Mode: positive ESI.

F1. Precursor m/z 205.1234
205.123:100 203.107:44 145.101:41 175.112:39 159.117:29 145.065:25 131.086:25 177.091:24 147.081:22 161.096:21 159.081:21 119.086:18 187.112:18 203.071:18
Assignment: Ion formula C13H17O2+; adduct and structure open. Observed at 6.0 min.
Annotated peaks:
  119.086 = C9H11+
  131.086 = C10H11+
  145.065 = C10H9O+
  145.101 = C11H13+
  147.081 = C10H11O+
  159.081 = C11H11O+
  159.117 = C12H15+
  161.096 = C11H13O+
  175.112 = C12H15O+
  177.091 = C11H13O2+
  187.112 = C13H15O+
  205.123 = C13H17O2+ (precursor)

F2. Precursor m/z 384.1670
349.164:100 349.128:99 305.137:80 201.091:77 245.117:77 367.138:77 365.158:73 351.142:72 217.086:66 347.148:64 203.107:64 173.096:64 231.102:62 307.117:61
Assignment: Best ion formula, uncertain: C18H26NO8+. Observed at 6.0 min.
Chance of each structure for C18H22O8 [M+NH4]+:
  6% C=C1C(=O)OC2C1C(OC(C)=O)CC(OC(C)=O)=CCCC1(CO)OC21
  4% CC(=O)OC1C(O)C2OC3C=C(C)C(=O)CC3(OC(C)=O)C1(C)C21CO1
  90% something else
Annotated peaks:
  173.096 = C12H13O+
  201.091 = C13H13O2+
  203.107 = C13H15O2+
  217.086 = C13H13O3+
  231.102 = C14H15O3+
  245.117 = C15H17O3+
  305.137 = C17H21O5+
  307.117 = C16H19O6+
  349.128 = C18H21O7+
  367.138 = C18H23O8+

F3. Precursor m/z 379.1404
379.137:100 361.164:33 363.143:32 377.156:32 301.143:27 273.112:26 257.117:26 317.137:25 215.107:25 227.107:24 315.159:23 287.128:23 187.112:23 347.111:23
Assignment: Best ion formula, uncertain: C19H23O8+. Observed at 6.0 min.
Annotated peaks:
  187.112 = C13H15O+
  215.107 = C14H15O2+
  227.107 = C15H15O2+
  257.117 = C16H17O3+
  273.112 = C16H17O4+
  287.128 = C17H19O4+
  301.143 = C18H21O4+
  317.137 = C18H21O5+
  379.137 = C19H23O8+ (precursor)

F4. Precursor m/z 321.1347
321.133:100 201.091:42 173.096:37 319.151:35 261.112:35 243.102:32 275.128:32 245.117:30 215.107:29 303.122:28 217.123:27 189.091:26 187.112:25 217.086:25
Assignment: C17H21O6+; most likely C17H20O6 as [M+H]+. No structure assigned. Observed at 6.0 min.
Annotated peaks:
  173.096 = C12H13O+
  187.112 = C13H15O+
  189.091 = C12H13O2+
  201.091 = C13H13O2+
  215.107 = C14H15O2+
  217.086 = C13H13O3+
  217.123 = C14H17O2+
  243.102 = C15H15O3+
  245.117 = C15H17O3+
  261.112 = C15H17O4+
  275.128 = C16H19O4+
  303.122 = C17H19O5+
  321.133 = C17H21O6+ (precursor)

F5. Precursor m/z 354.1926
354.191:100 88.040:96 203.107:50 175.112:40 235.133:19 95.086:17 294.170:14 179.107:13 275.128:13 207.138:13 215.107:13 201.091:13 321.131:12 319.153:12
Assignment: Best ion formula, uncertain: C18H28NO6+. Observed at 6.0 min.
Annotated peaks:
  88.040 = C3H6NO2+
  95.086 = C7H11+
  175.112 = C12H15O+
  179.107 = C11H15O2+
  203.107 = C13H15O2+
  207.138 = C13H19O2+
  235.133 = C14H19O3+
  275.128 = C16H19O4+
  294.170 = C16H24NO4+
  319.153 = C18H23O5+
  354.191 = C18H28NO6+ (precursor)

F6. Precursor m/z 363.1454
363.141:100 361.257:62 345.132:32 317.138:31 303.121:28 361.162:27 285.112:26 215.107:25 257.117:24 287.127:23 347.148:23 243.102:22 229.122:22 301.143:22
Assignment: Neutral losses: CH2O2 to 317.138. No confident formula. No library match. Observed at 6.0 min.

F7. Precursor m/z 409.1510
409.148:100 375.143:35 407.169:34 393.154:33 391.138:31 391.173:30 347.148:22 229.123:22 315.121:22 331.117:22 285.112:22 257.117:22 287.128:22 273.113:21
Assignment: C20H25O9+; most likely C20H24O9 as [M+H]+. No structure assigned. Observed at 6.0 min.
Annotated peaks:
  229.123 = C15H17O2+
  257.117 = C16H17O3+
  273.113 = C16H17O4+
  285.112 = C17H17O4+
  287.128 = C17H19O4+
  331.117 = C18H19O6+
  347.148 = C19H23O6+
  391.138 = C20H23O8+
  409.148 = C20H25O9+ (precursor)

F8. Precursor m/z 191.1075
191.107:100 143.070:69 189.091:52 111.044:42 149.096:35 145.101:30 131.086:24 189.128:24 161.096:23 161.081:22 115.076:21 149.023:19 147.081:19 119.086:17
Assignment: Ion formula C12H15O2+; adduct and structure open. Observed at 6.1 min.
Annotated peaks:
  111.044 = C6H7O2+
  115.076 = C6H11O2+
  119.086 = C9H11+
  131.086 = C10H11+
  145.101 = C11H13+
  147.081 = C10H11O+
  149.096 = C10H13O+
  161.096 = C11H13O+
  191.107 = C12H15O2+ (precursor)

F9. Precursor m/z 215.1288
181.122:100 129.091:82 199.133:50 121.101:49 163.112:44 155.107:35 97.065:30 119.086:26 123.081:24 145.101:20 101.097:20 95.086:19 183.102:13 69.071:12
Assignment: Ion formula C11H19O4+; adduct and structure open. Observed at 6.1 min.
Annotated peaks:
  69.071 = C5H9+
  95.086 = C7H11+
  97.065 = C6H9O+
  101.097 = C6H13O+
  119.086 = C9H11+
  123.081 = C8H11O+
  129.091 = C7H13O2+
  155.107 = C9H15O2+
  183.102 = C10H15O3+

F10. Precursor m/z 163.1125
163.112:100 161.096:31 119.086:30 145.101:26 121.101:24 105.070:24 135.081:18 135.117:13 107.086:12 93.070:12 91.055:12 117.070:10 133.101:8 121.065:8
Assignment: Ion formula C11H15O+; adduct and structure open. Observed at 6.1 min.
Annotated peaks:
  91.055 = C7H7+
  93.070 = C7H9+
  105.070 = C8H9+
  107.086 = C8H11+
  117.070 = C9H9+
  119.086 = C9H11+
  121.065 = C8H9O+
  133.101 = C10H13+
  135.081 = C9H11O+
  135.117 = C10H15+
  145.101 = C11H13+
  163.112 = C11H15O+ (precursor)

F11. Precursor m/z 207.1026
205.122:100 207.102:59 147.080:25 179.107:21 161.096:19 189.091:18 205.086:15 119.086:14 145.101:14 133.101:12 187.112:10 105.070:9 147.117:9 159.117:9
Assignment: Ion formula C12H15O3+; adduct and structure open. Observed at 6.1 min.
Annotated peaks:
  105.070 = C8H9+
  119.086 = C9H11+
  133.101 = C10H13+
  145.101 = C11H13+
  147.080 = C10H11O+
  161.096 = C11H13O+
  179.107 = C11H15O2+
  189.091 = C12H13O2+
  207.102 = C12H15O3+ (precursor)

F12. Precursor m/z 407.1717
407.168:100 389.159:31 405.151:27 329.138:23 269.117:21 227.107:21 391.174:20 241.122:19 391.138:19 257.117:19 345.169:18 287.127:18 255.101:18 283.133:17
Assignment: C21H27O8+; most likely C21H26O8 as [M+H]+. No structure assigned. Observed at 6.1 min.
Chance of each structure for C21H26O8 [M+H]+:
  19% Ailantinol A, COC(=O)C(C)C1CC(=O)OC2CC3C(C)=CC(=O)C(O)C3(C)C3C(=O)OCC213
  3% C=C1C(O)C2(O)OCC34C(CC5C(C)=CC(=O)C(O)C5(C)C23)OC(=O)C(OC)C14
  78% something else
Annotated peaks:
  227.107 = C15H15O2+
  241.122 = C16H17O2+
  255.101 = C16H15O3+
  257.117 = C16H17O3+
  269.117 = C17H17O3+
  283.133 = C18H19O3+
  287.127 = C17H19O4+
  329.138 = C19H21O5+
  345.169 = C20H25O5+
  389.159 = C21H25O7+
  391.138 = C20H23O8+
  407.168 = C21H27O8+ (precursor)

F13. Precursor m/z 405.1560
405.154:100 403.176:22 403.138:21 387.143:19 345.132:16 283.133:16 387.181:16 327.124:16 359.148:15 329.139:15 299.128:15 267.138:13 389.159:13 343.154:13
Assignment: C21H25O8+; most likely C21H24O8 as [M+H]+. No structure assigned. Observed at 6.1 min.
Annotated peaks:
  267.138 = C18H19O2+
  283.133 = C18H19O3+
  299.128 = C18H19O4+
  327.124 = C19H19O5+
  329.139 = C19H21O5+
  343.154 = C20H23O5+
  359.148 = C20H23O6+
  387.143 = C21H23O7+
  405.154 = C21H25O8+ (precursor)

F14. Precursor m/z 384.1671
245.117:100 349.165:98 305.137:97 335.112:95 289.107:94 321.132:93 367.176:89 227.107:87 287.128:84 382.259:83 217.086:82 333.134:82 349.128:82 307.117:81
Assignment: Best ion formula, uncertain: C18H26NO8+. Observed at 6.1 min.
Annotated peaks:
  217.086 = C13H13O3+
  227.107 = C15H15O2+
  245.117 = C15H17O3+
  287.128 = C17H19O4+
  289.107 = C16H17O5+
  307.117 = C16H19O6+
  321.132 = C17H21O6+
  335.112 = C17H19O7+
  349.128 = C18H21O7+

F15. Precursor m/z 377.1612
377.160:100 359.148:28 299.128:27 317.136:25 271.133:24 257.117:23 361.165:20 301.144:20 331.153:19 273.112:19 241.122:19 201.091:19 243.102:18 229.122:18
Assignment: C20H25O7+; most likely C20H24O7 as [M+H]+. No structure assigned. Observed at 6.1 min.
Annotated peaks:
  201.091 = C13H13O2+
  229.122 = C15H17O2+
  241.122 = C16H17O2+
  243.102 = C15H15O3+
  257.117 = C16H17O3+
  271.133 = C17H19O3+
  273.112 = C16H17O4+
  299.128 = C18H19O4+
  301.144 = C18H21O4+
  331.153 = C19H23O5+
  359.148 = C20H23O6+
  377.160 = C20H25O7+ (precursor)

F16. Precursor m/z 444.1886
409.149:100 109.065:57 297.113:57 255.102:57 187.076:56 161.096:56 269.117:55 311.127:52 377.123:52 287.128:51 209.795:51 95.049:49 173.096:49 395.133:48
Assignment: Best ion formula, uncertain: C20H30NO10+. Another ion of the same compound would help confirm this. Observed at 6.1 min.
Annotated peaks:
  95.049 = C6H7O+
  109.065 = C7H9O+
  161.096 = C11H13O+
  173.096 = C12H13O+
  187.076 = C12H11O2+
  269.117 = C17H17O3+
  287.128 = C17H19O4+
  297.113 = C18H17O4+
  311.127 = C19H19O4+
  377.123 = C19H21O8+
  395.133 = C19H23O9+
  409.149 = C20H25O9+

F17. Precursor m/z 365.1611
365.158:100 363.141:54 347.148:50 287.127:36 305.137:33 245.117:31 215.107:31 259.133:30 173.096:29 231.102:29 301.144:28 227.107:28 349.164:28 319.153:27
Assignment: C19H25O7+; most likely C19H24O7 as [M+H]+. No structure assigned. Observed at 6.1 min.
Annotated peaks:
  173.096 = C12H13O+
  215.107 = C14H15O2+
  227.107 = C15H15O2+
  231.102 = C14H15O3+
  245.117 = C15H17O3+
  259.133 = C16H19O3+
  287.127 = C17H19O4+
  301.144 = C18H21O4+
  347.148 = C19H23O6+
  365.158 = C19H25O7+ (precursor)

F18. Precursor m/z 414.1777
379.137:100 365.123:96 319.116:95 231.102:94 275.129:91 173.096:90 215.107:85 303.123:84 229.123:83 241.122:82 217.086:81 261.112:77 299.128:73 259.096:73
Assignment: Best ion formula, uncertain: C19H28NO9+. A better scan would help confirm this. Observed at 6.2 min.
Chance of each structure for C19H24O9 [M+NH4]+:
  23% Hirsutolide, CC(=O)OCC1=C2C(=CC3(C)CCC(O)(O3)C(C)(O)CC2OC(C)=O)OC1=O
  3% C=C1C(=O)OC2C3=C(C)C(OO)CC3C(C)(O)C(OC(C)=O)C(OC(C)=O)C12
  74% something else
Annotated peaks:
  173.096 = C12H13O+
  215.107 = C14H15O2+
  217.086 = C13H13O3+
  229.123 = C15H17O2+
  231.102 = C14H15O3+
  241.122 = C16H17O2+
  261.112 = C15H17O4+
  275.129 = C16H19O4+
  299.128 = C18H19O4+
  303.123 = C17H19O5+
  365.123 = C18H21O8+
  379.137 = C19H23O8+

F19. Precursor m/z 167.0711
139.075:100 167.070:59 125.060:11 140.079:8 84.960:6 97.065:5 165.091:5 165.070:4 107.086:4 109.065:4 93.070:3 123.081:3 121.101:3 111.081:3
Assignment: Ion formula C9H11O3+; adduct and structure open. A better scan would help confirm this. Observed at 6.2 min.
Annotated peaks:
  97.065 = C6H9O+
  109.065 = C7H9O+
  125.060 = C7H9O2+
  139.075 = C8H11O2+
  167.070 = C9H11O3+ (precursor)

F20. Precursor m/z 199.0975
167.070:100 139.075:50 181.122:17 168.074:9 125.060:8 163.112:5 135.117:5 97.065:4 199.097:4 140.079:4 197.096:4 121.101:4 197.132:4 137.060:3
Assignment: C10H15O4+; most likely C10H14O4 as [M+H]+. No structure assigned. Observed at 6.2 min.
Annotated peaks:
  97.065 = C6H9O+
  125.060 = C7H9O2+
  139.075 = C8H11O2+
  167.070 = C9H11O3+
  199.097 = C10H15O4+ (precursor)

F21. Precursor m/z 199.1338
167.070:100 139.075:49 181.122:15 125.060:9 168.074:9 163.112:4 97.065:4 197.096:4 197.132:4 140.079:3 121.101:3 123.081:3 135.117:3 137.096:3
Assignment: C11H19O3+; most likely C11H18O3 as [M+H]+. No structure assigned. Some main peaks are unassigned, so the spectrum may be mixed. Observed at 6.2 min.

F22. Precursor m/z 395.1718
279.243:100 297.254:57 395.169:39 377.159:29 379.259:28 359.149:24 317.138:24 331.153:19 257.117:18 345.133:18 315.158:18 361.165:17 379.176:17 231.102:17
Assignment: C20H27O8+; most likely C20H26O8 as [M+H]+. No structure assigned. Observed at 6.2 min.
Annotated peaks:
  231.102 = C14H15O3+
  257.117 = C16H17O3+
  315.158 = C19H23O4+
  317.138 = C18H21O5+
  331.153 = C19H23O5+
  345.133 = C19H21O6+
  359.149 = C20H23O6+
  377.159 = C20H25O7+
  395.169 = C20H27O8+ (precursor)

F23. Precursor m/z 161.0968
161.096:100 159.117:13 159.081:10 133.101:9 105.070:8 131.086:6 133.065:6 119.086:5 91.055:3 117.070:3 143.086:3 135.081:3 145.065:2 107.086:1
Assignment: Ion formula C11H13O+; adduct and structure open. Observed at 6.2 min.
Annotated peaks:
  91.055 = C7H7+
  105.070 = C8H9+
  107.086 = C8H11+
  117.070 = C9H9+
  119.086 = C9H11+
  131.086 = C10H11+
  133.065 = C9H9O+
  133.101 = C10H13+
  135.081 = C9H11O+
  143.086 = C11H11+
  145.065 = C10H9O+
  161.096 = C11H13O+ (precursor)

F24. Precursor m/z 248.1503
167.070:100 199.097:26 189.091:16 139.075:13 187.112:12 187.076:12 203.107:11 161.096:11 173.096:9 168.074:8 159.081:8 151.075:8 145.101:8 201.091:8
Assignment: Best ion formula, uncertain: C11H22NO5+. Observed at 6.2 min.
Annotated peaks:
  139.075 = C8H11O2+
  151.075 = C9H11O2+
  159.081 = C11H11O+
  167.070 = C9H11O3+
  199.097 = C10H15O4+

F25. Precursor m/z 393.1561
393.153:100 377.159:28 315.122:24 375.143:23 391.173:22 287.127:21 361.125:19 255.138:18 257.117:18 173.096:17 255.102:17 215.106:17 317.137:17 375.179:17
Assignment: C20H25O8+; most likely C20H24O8 as [M+H]+. No structure assigned. Observed at 6.2 min.
Annotated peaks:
  173.096 = C12H13O+
  215.106 = C14H15O2+
  255.102 = C16H15O3+
  255.138 = C17H19O2+
  257.117 = C16H17O3+
  287.127 = C17H19O4+
  315.122 = C18H19O5+
  375.143 = C20H23O7+
  393.153 = C20H25O8+ (precursor)

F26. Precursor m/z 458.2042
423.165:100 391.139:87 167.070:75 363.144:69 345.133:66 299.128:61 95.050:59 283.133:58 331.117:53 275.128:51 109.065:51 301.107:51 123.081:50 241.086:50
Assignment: Best ion formula, uncertain: C21H32NO10+. A better scan would help confirm this. Observed at 6.2 min.
Annotated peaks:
  95.050 = C6H7O+
  109.065 = C7H9O+
  123.081 = C8H11O+
  167.070 = C9H11O3+
  241.086 = C15H13O3+
  275.128 = C16H19O4+
  283.133 = C18H19O3+
  299.128 = C18H19O4+
  331.117 = C18H19O6+
  345.133 = C19H21O6+
  363.144 = C19H23O7+
  391.139 = C20H23O8+
  423.165 = C21H27O9+

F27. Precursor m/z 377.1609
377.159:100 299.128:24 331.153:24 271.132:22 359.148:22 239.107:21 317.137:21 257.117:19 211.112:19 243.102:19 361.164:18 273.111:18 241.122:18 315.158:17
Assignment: C20H25O7+; most likely C20H24O7 as [M+H]+. No structure assigned. Observed at 6.2 min.
Annotated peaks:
  211.112 = C15H15O+
  239.107 = C16H15O2+
  241.122 = C16H17O2+
  243.102 = C15H15O3+
  257.117 = C16H17O3+
  271.132 = C17H19O3+
  299.128 = C18H19O4+
  331.153 = C19H23O5+
  359.148 = C20H23O6+
  377.159 = C20H25O7+ (precursor)

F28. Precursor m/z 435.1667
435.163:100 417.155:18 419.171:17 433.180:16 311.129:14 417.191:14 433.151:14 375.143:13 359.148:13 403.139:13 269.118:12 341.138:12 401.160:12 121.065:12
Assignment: C22H27O9+; most likely C22H26O9 as [M+H]+. No structure assigned. Observed at 6.2 min.
Annotated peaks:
  121.065 = C8H9O+
  269.118 = C17H17O3+
  311.129 = C19H19O4+
  341.138 = C20H21O5+
  359.148 = C20H23O6+
  375.143 = C20H23O7+
  403.139 = C21H23O8+
  417.155 = C22H25O8+
  435.163 = C22H27O9+ (precursor)

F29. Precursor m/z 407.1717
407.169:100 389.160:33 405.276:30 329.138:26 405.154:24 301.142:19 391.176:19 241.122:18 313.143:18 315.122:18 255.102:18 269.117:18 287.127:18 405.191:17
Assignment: C21H27O8+; most likely C21H26O8 as [M+H]+. No structure assigned. Observed at 6.2 min.
Annotated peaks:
  241.122 = C16H17O2+
  255.102 = C16H15O3+
  269.117 = C17H17O3+
  287.127 = C17H19O4+
  301.142 = C18H21O4+
  313.143 = C19H21O4+
  315.122 = C18H19O5+
  329.138 = C19H21O5+
  389.160 = C21H25O7+
  407.169 = C21H27O8+ (precursor)

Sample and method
Listed for the study as a whole: Synechococcus, environmental samples
Instrument: Q Exactive HF-X
Preparation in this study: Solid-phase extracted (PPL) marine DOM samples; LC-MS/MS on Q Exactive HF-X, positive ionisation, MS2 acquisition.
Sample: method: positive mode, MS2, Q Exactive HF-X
Data set: DOM Interlab-LCMS 2021 - lab 18
